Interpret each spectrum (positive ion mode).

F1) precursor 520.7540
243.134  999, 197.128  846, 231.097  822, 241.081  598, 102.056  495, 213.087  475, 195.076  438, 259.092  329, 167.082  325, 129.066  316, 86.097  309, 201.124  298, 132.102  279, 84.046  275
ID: By mass alone: 167.082 C8H11N2O2+, 132.102 C6H14NO2+. It comes off at 3.5 min.

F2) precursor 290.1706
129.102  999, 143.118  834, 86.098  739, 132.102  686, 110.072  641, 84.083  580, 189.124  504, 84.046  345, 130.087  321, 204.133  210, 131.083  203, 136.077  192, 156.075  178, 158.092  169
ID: By mass alone: 143.118 C7H15N2O+, 132.102 C6H14NO2+, 130.087 C6H12NO2+, 129.102 C6H13N2O+, 110.072 C5H8N3+. Commonly read as 110.072 (histidine immonium), though other structures fit. It comes off at 3.2 min.

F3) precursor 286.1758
103.055  999 C8H7+, 110.072  537 C5H8N3+, 107.050  492 C7H7O+, 140.035  404 C6H6NO3+, 129.102  347 C6H13N2O+, 122.024  276 C6H4NO2+, 86.097  241 C5H12N+, 131.051  215 C9H7O+, 127.088  214, 155.082  199 C7H11N2O2+, 112.040  155 C5H6NO2+, 120.080  145, 156.077  142 C6H10N3O2+, 84.082  142 C5H10N+
ID: Ion C13H24N3O4+, likely [M+H]+ of C13H23N3O4; structure open. This scan alone may not settle the call. It comes off at 3.5 min.
Structure candidates for C13H23N3O4 [M+H]+, most likely first: Gly-Pro-Ile, CCC(C)C(NC(=O)C1CCCN1C(=O)CN)C(=O)O: 0.12 | Gly-Pro-Leu, CC(C)CC(NC(=O)C1CCCN1C(=O)CN)C(=O)O: 0.10 | something else: 0.78

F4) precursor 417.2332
86.097  999 C5H12N+, 120.081  831 C8H10N+, 229.155  823 C11H21N2O3+, 173.092  792 C7H13N2O3+, 136.075  789 C8H10NO+, 129.103  661 C6H13N2O+, 173.128  593 C8H17N2O2+, 201.124  586 C9H17N2O3+, 185.165  502 C10H21N2O+, 186.123  428, 229.119  417 C10H17N2O4+, 143.118  331 C7H15N2O+, 171.113  323 C8H15N2O2+, 183.113  316 C9H15N2O2+
ID: Best ion formula, uncertain: C18H33N4O7+. This spectrum alone may not be enough to confirm it. It comes off at 3.6 min.

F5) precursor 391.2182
130.086  999 C6H12NO2+, 175.107  491 C7H15N2O3+, 132.102  472 C6H14NO2+, 143.118  413 C7H15N2O+, 86.098  407, 84.046  309, 167.082  304 C8H11N2O2+, 189.123  273, 102.056  270 C4H8NO2+, 159.077  254 C6H11N2O3+, 197.129  215 C10H17N2O2+, 231.097  203, 185.091  199, 157.097  197
ID: Best ion formula, uncertain: C16H31N4O7+. It comes off at 3.3 min.
Structure candidates for C16H30N4O7 [M+H]+, most likely first: CC(C)CC(NC(=O)CNC(=O)C(NC(=O)C(N)C(C)O)C(C)O)C(=O)O (in silico): 0.08 | CCC(C)C(NC(=O)CNC(=O)C(NC(=O)C(N)C(C)O)C(C)O)C(=O)O (in silico): 0.05 | something else: 0.87

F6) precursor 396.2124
187.144  999 C9H19N2O2+, 86.098  398 C5H12N+, 120.081  226 C8H10N+, 142.123  121 C8H16NO+, 136.076  118 C8H10NO+, 188.146  110, 175.118  104, 165.055  98 C9H9O3+, 101.072  98 C4H9N2O+, 143.120  93, 182.080  93, 199.180  92, 141.102  76 C7H13N2O+, 215.139  72
ID: Ion C19H30N3O6+, likely [M+H]+ of C19H29N3O6; structure open. It comes off at 3.7 min.
Structure candidates for C19H29N3O6 [M+H]+, most likely first: Thr-Ile-Tyr, CCC(C)C(NC(=O)C(N)C(C)O)C(=O)NC(Cc1ccc(O)cc1)C(=O)O: 0.08 | Thr-Leu-Tyr, CC(C)CC(NC(=O)C(N)C(C)O)C(=O)NC(Cc1ccc(O)cc1)C(=O)O: 0.07 | something else: 0.85

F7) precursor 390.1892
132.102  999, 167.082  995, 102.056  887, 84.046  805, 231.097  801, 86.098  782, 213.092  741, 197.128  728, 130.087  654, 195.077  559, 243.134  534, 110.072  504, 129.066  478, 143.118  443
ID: Best ion formula, uncertain: C15H33ClNO8+. This spectrum alone may not be enough to confirm it. It comes off at 3.3 min.

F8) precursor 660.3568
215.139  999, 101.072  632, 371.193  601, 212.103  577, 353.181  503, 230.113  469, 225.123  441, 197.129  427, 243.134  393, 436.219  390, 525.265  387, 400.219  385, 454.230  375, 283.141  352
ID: Unassigned. It comes off at 3.7 min.

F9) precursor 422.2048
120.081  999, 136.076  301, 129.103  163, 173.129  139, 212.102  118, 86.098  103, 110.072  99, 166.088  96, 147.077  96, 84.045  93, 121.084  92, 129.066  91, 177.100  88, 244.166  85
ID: By mass alone: 173.129 C8H17N2O2+, 136.076 C8H10NO+, 129.103 C6H13N2O+, 129.066 C5H9N2O2+, 120.081 C8H10N+, 110.072 C5H8N3+, 84.045 C4H6NO+. Commonly read as 136.076 (tyrosine immonium), 120.081 (phenylalanine immonium), though other structures fit. It comes off at 3.4 min.

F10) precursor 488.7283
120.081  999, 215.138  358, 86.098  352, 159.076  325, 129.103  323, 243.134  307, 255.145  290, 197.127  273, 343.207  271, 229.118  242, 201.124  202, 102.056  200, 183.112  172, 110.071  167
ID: By mass alone: 129.103 C6H13N2O+, 120.081 C8H10N+, 110.071 C5H8N3+, 102.056 C4H8NO2+. Commonly read as 120.081 (phenylalanine immonium), 110.071 (histidine immonium), though other structures fit. It comes off at 3.5 min.

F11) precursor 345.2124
86.098  999, 186.123  738, 141.102  615 C7H13N2O+, 155.118  387 C8H15N2O+, 169.098  374 C8H13N2O2+, 129.102  363 C6H13N2O+, 127.088  352 C6H11N2O+, 200.139  311, 152.070  294 C8H10NO2+, 183.113  273 C9H15N2O2+, 110.071  258 C5H8N3+, 84.082  198 C5H10N+, 132.101  156 C6H14NO2+, 199.181  148 C11H23N2O+
ID: Ion C15H29N4O5+, likely [M+H]+ of C15H28N4O5; structure open. It comes off at 3.6 min.
Structure candidates for C15H28N4O5 [M+H]+, most likely first: Asn-Val-Leu, CC(C)CC(NC(=O)C(NC(=O)C(N)CC(N)=O)C(C)C)C(=O)O: 0.19 | Asn-Val-Ile, CCC(C)C(NC(=O)C(NC(=O)C(N)CC(N)=O)C(C)C)C(=O)O: 0.05 | something else: 0.76

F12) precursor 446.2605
86.098  999 C5H12N+, 201.123  458, 199.181  426 C11H23N2O+, 215.139  413, 201.087  361 C8H13N2O4+, 129.102  358 C6H13N2O+, 216.097  308, 183.113  275 C9H15N2O2+, 229.119  260 C10H17N2O4+, 239.114  237, 198.088  224 C8H12N3O3+, 173.129  212 C8H17N2O2+, 219.134  210 C9H19N2O4+, 188.071  206 C11H10NO2+
ID: Ion C19H36N5O7+, likely [M+H]+ of C19H35N5O7; structure open. This scan alone may not settle the call. It comes off at 3.7 min.
Structure candidates for C19H35N5O7 [M+H]+, most likely first: CC(C)CC(NC(=O)C(NC(=O)C(NC(=O)C(N)CC(N)=O)C(C)O)C(C)C)C(=O)O (in silico): 0.07 | CCC(C)C(NC(=O)C(NC(=O)C(NC(=O)C(N)CC(N)=O)C(C)O)C(C)C)C(=O)O (in silico): 0.04 | something else: 0.89

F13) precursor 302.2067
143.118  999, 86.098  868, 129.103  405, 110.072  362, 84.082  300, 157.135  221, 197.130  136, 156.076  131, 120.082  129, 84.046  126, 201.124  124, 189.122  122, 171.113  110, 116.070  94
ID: Best ion formula, uncertain: C14H28N3O4+. This scan alone may not settle the call. It comes off at 3.7 min.

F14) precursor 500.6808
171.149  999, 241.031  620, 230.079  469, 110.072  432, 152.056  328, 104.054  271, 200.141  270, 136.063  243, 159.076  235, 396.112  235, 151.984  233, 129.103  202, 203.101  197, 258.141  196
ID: By mass alone: 159.076 C6H11N2O3+, 129.103 C6H13N2O+, 110.072 C5H8N3+. Commonly read as 110.072 (histidine immonium), though other structures fit. It comes off at 3.2 min.

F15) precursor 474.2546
187.108  999 C8H15N2O3+, 86.098  639, 169.135  575 C9H17N2O+, 143.119  549 C7H15N2O+, 272.159  474, 129.103  448 C6H13N2O+, 197.127  405 C8H15N5O+•, 201.123  384 C9H17N2O3+, 173.128  367, 231.098  332 C9H15N2O5+, 171.113  306 C8H15N2O2+, 229.119  299 C10H17N2O4+, 200.140  247 C9H18N3O2+, 102.055  215 C4H8NO2+
ID: Best ion formula, uncertain: C20H36N5O8+. This scan alone may not settle the call. It comes off at 3.5 min.

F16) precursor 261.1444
84.046  999 C4H6NO+, 86.098  756 C5H12N+, 142.050  296 C6H8NO3+, 198.113  270 C10H16NO3+, 132.102  232 C6H14NO2+, 130.050  170 C5H8NO3+, 169.085  126, 120.081  104 C8H10N+, 244.117  97, 152.106  91, 114.056  86 C5H8NO2+, 170.117  62 C9H16NO2+, 110.072  52, 102.056  50 C4H8NO2+
ID: [M+H]+ of C11H20N2O5; a weak lead is gamma-Glutamylleucine, CC(C)CC(NC(=O)CCC(N)C(=O)O)C(=O)O or something close to it. Class: Carboxylic acids and derivatives. This scan alone may not settle the call. It comes off at 3.3 min.
Structure candidates for C11H20N2O5 [M+H]+, most likely first: gamma-Glutamylleucine, CC(C)CC(NC(=O)CCC(N)C(=O)O)C(=O)O: 0.52 | gamma-Glu-Ile, CCC(C)C(NC(=O)CCC(N)C(=O)O)C(=O)O: 0.13 | 2-[[(4S)-4-amino-4-carboxybutanoyl]amino]hexanoic acid, CCCCC(NC(=O)CCC(N)C(=O)O)C(=O)O: 0.07 | something else: 0.28

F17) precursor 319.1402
188.070  999 C11H10NO2+, 146.060  479 C9H8NO+, 130.066  454 C9H8N+, 159.092  224 C10H11N2+, 169.076  163 C11H9N2+, 144.082  159 C10H10N+, 243.075  146, 170.060  145 C11H8NO+, 86.098  119 C5H12N+, 110.073  113, 189.074  113, 132.081  106 C9H10N+, 120.081  105 C8H10N+, 129.103  100 C6H13N2O+
ID: [M+H]+ of C15H18N4O4; probably Asn-Trp, NC(=O)CC(N)C(=O)NC(Cc1c[nH]c2ccccc12)C(=O)O or a near isomer. It comes off at 3.5 min.
Structure candidates for C15H18N4O4 [M+H]+, most likely first: Asn-Trp, NC(=O)CC(N)C(=O)NC(Cc1c[nH]c2ccccc12)C(=O)O: 0.74 | something else: 0.26

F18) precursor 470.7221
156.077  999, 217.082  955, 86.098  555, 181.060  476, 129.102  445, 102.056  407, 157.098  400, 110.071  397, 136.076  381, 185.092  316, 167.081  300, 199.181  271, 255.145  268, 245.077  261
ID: By mass alone: 157.098 C7H13N2O2+, 156.077 C6H10N3O2+, 136.076 C8H10NO+, 110.071 C5H8N3+. Commonly read as 136.076 (tyrosine immonium), 110.071 (histidine immonium), though other structures fit. It comes off at 3.5 min.

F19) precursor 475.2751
86.098  999, 199.180  880 C11H23N2O+, 231.097  678 C9H15N2O5+, 201.124  520 C9H17N2O3+, 215.139  497 C10H19N2O3+, 227.175  452, 183.113  373 C9H15N2O2+, 249.107  346, 229.117  319, 129.102  300 C6H13N2O+, 213.088  274 C9H13N2O4+, 243.133  258, 200.139  255, 120.067  254
ID: Best ion formula, uncertain: C21H39N4O8+. This scan alone may not settle the call. It comes off at 3.6 min.
Structure candidates for C21H38N4O8 [M+H]+, most likely first: CCC(C)C(N)C(=O)NC(CC(C)C)C(=O)NC(C(=O)NC(CCC(=O)O)C(=O)O)C(C)O: 0.08 | CCC(C)C(N)C(=O)NC(C(=O)NC(C(=O)NC(CCC(=O)O)C(=O)O)C(C)O)C(C)CC (in silico): 0.04 | something else: 0.88

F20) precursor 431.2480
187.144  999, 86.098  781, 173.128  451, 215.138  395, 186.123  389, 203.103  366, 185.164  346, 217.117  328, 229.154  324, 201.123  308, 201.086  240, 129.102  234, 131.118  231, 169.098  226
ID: By mass alone: 169.098 C8H13N2O2+, 131.118 C6H15N2O+, 129.102 C6H13N2O+. It comes off at 3.5 min.

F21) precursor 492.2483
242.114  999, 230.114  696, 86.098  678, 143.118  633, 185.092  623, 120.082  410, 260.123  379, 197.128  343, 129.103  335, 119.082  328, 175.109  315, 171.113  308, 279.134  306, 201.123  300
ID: By mass alone: 143.118 C7H15N2O+, 129.103 C6H13N2O+, 120.082 C8H10N+, 119.082 C4H11N2O2+. Commonly read as 120.082 (phenylalanine immonium), though other structures fit. It comes off at 3.7 min.

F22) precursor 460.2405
186.124  999 C8H16N3O2+, 229.118  708 C10H17N2O4+, 86.098  544 C5H12N+, 229.155  514 C11H21N2O3+, 183.113  466 C9H15N2O2+, 187.145  424 C9H19N2O2+, 127.087  362 C6H11N2O+, 215.138  336, 141.102  327 C7H13N2O+, 169.097  327 C8H13N2O2+, 201.124  269 C9H17N2O3+, 214.118  254 C9H16N3O3+, 203.103  243 C8H15N2O4+, 129.103  237 C6H13N2O+
ID: Best ion formula, uncertain: C19H34N5O8+. This spectrum alone may not be enough to confirm it. It comes off at 3.5 min.

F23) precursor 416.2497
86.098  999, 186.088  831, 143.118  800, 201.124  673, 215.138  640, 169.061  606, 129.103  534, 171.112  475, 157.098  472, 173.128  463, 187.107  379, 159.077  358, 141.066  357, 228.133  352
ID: By mass alone: 169.061 C7H9N2O3+, 159.077 C6H11N2O3+, 143.118 C7H15N2O+, 141.066 C6H9N2O2+, 129.103 C6H13N2O+. It comes off at 3.6 min.

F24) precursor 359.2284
182.129  999 C9H16N3O+, 183.113  919 C9H15N2O2+, 86.098  490 C5H12N+, 200.138  254, 138.092  241 C8H12NO+, 155.118  231 C8H15N2O+, 129.102  228 C6H13N2O+, 84.045  176 C4H6NO+, 215.138  154, 197.128  153 C10H17N2O2+, 132.102  149 C6H14NO2+, 83.062  121 C4H7N2+, 129.066  121 C5H9N2O2+, 210.124  119 C10H16N3O2+
ID: [M+H]+ of C16H30N4O5; a weak lead is Gln-Val-Leu, CC(C)CC(NC(=O)C(NC(=O)C(N)CCC(N)=O)C(C)C)C(=O)O or something close to it. It comes off at 3.6 min.
Structure candidates for C16H30N4O5 [M+H]+, most likely first: Gln-Val-Leu, CC(C)CC(NC(=O)C(NC(=O)C(N)CCC(N)=O)C(C)C)C(=O)O: 0.37 | Gln-Val-Ile, CCC(C)C(NC(=O)C(NC(=O)C(N)CCC(N)=O)C(C)C)C(=O)O: 0.11 | something else: 0.52

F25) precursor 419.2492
173.128  999 C8H17N2O2+, 201.123  252 C9H17N2O3+, 86.097  197 C5H12N+, 171.149  153 C9H19N2O+, 219.135  132 C9H19N2O4+, 174.132  114, 129.104  101, 159.076  91 C6H11N2O3+, 136.075  74, 101.072  74 C4H9N2O+, 199.145  68 C10H19N2O2+, 155.118  59 C8H15N2O+, 128.108  57 C7H14NO+, 102.055  56 C4H8NO2+
ID: Ion C18H35N4O7+, likely [M+H]+ of C18H34N4O7; structure open. It comes off at 3.4 min.

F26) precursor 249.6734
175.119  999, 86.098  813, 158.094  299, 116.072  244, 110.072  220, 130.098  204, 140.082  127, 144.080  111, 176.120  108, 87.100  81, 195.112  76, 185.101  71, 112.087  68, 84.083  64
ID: Unknown. It comes off at 3.4 min.

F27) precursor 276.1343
188.071  999 C11H10NO2+, 146.060  579 C9H8NO+, 159.091  174 C10H11N2+, 144.081  132 C10H10N+, 132.081  113 C9H10N+, 189.075  106, 118.066  106 C8H8N+, 147.063  87, 110.071  82 C5H8N3+, 120.082  81 C8H10N+, 205.098  70 C11H13N2O2+, 170.061  69 C11H8NO+, 130.066  64 C9H8N+, 129.104  55 C6H13N2O+
ID: [M+H]+ of C14H17N3O3; probably Alanyl-tryptophan, CC(N)C(=O)NC(Cc1c[nH]c2ccccc12)C(=O)O or a near isomer. It comes off at 3.6 min.
Structure candidates for C14H17N3O3 [M+H]+, most likely first: Alanyl-tryptophan, CC(N)C(=O)NC(Cc1c[nH]c2ccccc12)C(=O)O: 0.70 | something else: 0.30

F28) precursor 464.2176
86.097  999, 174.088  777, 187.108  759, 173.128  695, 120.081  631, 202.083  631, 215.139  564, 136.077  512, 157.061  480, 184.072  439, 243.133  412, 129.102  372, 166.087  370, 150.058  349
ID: By mass alone: 174.088 C6H12N3O3+, 166.087 C9H12NO2+, 120.081 C8H10N+. Commonly read as 120.081 (phenylalanine immonium), though other structures fit. It comes off at 3.6 min.

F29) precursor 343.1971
136.076  999 C8H10NO+, 110.072  304 C5H8N3+, 119.050  229 C8H7O+, 129.103  219 C6H13N2O+, 86.098  196, 239.140  179 C12H19N2O3+, 309.146  161, 175.118  117, 84.046  90, 229.151  74, 120.081  67 C8H10N+, 226.117  67, 227.103  66 C10H15N2O4+, 129.064  65
ID: Ion C15H27N4O5+, likely [M+H]+ of C15H26N4O5; structure open. This scan alone may not settle the call. It comes off at 3.3 min.

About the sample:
Sample origin: Kyphosus hawaiiensis
Instrument: maXis
Preparation in this study: Gut section extracts analysed by untargeted LC-MS/MS on a maXis qTOF instrument; extraction blanks included.
Treatment: wild diet
Setting: wild-caught
Material: gut (foregut or midgut)
Dataset: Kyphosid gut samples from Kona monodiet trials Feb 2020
